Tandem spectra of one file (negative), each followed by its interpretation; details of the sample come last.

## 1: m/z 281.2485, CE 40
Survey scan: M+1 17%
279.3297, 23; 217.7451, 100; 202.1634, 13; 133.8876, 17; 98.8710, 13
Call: Tentative composition C18H33O2-. Some main peaks are unassigned, so the spectrum may be mixed. RT = 2.6 min

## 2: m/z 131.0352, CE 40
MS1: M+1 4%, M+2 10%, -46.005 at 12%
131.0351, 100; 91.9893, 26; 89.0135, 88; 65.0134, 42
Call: Tentative composition C5H7O4-. Some main peaks are unassigned, so the spectrum may be mixed. RT = 0.4 min

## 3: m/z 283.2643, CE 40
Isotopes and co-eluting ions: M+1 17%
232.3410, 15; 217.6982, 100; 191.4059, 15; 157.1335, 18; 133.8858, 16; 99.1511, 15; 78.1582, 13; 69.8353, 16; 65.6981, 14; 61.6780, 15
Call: Tentative composition C18H35O2-. This scan alone may not settle the call. Some main peaks are unassigned, so the spectrum may be mixed. RT = 2.6 min

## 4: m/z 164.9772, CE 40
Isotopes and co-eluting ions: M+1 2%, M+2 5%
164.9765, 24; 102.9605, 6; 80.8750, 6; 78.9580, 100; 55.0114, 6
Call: Reads as inorganic or metal-containing ion. Estimated probability 0.65. RT = 3.3 min

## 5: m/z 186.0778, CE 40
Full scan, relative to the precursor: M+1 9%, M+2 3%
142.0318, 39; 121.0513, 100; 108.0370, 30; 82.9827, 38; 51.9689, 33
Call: Ion formula C9H8N5-; adduct and structure open. This scan alone may not settle the call. Some main peaks are unassigned, so the spectrum may be mixed. RT = 0.6 min

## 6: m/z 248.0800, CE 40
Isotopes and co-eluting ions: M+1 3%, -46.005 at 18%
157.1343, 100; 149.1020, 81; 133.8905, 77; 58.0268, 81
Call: Reads as multiply charged ion. This ion alone may not settle the call. Estimated probability 0.90. RT = 2.7 min

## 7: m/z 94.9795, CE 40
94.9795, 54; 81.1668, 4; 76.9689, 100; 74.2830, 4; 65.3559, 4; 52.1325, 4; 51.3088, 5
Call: Reads as inorganic or metal-containing ion. This scan alone may not settle the call. Estimated probability 0.78. RT = 4.0 min

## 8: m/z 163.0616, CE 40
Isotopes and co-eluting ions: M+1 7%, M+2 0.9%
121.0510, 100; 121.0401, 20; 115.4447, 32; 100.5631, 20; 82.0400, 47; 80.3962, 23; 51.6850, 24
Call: Ion formula C7H7N4O-; adduct and structure open. This scan alone may not settle the call. RT = 3.0 min

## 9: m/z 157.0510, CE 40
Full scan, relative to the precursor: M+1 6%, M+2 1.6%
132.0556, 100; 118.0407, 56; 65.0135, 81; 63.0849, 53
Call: Tentative composition C8H5N4-. This scan alone may not settle the call. Some main peaks are unassigned, so the spectrum may be mixed. RT = 2.4 min

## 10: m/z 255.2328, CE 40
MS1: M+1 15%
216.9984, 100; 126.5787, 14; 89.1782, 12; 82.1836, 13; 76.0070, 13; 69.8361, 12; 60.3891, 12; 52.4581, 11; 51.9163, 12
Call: Tentative composition C16H31O2-. Some main peaks are unassigned, so the spectrum may be mixed. RT = 2.6 min

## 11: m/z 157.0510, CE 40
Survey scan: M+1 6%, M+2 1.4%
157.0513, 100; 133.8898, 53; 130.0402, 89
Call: Tentative composition C7H9O4-. This scan alone may not settle the call. RT = 0.6 min

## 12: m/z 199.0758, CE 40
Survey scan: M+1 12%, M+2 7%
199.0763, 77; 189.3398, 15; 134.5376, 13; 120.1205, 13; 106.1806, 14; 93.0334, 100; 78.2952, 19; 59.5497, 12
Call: Ion formula C13H11O2-; adduct and structure open. This scan alone may not settle the call. RT = 3.2 min

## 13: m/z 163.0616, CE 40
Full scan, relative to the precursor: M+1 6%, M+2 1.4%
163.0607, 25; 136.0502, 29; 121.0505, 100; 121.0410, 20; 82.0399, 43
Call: Ion formula C7H7N4O-; adduct and structure open. This scan alone may not settle the call. RT = 1.7 min

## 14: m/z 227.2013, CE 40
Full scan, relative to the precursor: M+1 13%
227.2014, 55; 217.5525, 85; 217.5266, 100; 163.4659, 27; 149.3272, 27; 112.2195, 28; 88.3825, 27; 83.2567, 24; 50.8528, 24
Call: Ion formula C14H27O2-; adduct and structure open. This scan alone may not settle the call. Some main peaks are unassigned, so the spectrum may be mixed. RT = 2.7 min

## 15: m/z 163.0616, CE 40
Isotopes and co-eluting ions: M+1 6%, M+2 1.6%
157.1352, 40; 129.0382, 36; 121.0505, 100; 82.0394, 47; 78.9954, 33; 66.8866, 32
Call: Ion formula C7H7N4O-; adduct and structure open. This scan alone may not settle the call. Some main peaks are unassigned, so the spectrum may be mixed. RT = 0.5 min

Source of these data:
Instrument: Thermo Q Exactive Orbitrap
Study design: Cell culture medium (DMEM with 10% fetal bovine serum) was treated with or without hydrogen peroxide to find catabolic products of tryptophan. The metabolomes of treated and untreated medium were compared by untargeted LC-MS.
Run details: run type: medium control; material: DMEM with 10% fetal bovine serum; group: VEH; chromatography: HILIC; SeQuant ZIC-pHILIC 5um polymer, 150x2.1mm
Title: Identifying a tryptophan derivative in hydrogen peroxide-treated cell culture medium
